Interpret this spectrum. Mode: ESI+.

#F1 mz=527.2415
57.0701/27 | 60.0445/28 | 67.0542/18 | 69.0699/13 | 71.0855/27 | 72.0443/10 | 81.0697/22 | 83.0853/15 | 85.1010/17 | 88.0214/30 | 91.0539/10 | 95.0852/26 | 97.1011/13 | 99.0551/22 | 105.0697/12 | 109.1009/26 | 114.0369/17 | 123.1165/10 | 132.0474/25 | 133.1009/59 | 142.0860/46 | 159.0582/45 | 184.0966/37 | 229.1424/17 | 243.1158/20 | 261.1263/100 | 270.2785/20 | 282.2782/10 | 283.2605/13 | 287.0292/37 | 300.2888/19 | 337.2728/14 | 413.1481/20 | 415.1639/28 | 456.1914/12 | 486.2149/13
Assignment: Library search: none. Tentative formulas, best first: C25H39N2O8S+ 0.49. Fragments with one fitting formula: 142.0860 C7H12NO2+, 133.1009 C10H13+, 123.1165 C9H15+, 109.1009 C8H13+, 105.0697 C8H9+, 99.0551 C4H7N2O+, 97.1011 C7H13+, 95.0852 C7H11+, 91.0539 C7H7+, 85.1010 C6H13+, 83.0853 C6H11+, 81.0697 C6H9+, 72.0443 C3H6NO+, 71.0855 C5H11+, 69.0699 C5H9+, 67.0542 C5H7+, 60.0445 C2H6NO+, 57.0701 C4H9+. RT = 525 s

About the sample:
Organism: Alternaria
Instrument: Q Exactive
Method: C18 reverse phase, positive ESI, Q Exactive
Extract: ethyl acetate
Material: fungal culture extract
Time: 3 weeks
Title: Chemical and Genetic Fungal Diversity
Tags: LCMS, ALTERNARIA
Accession: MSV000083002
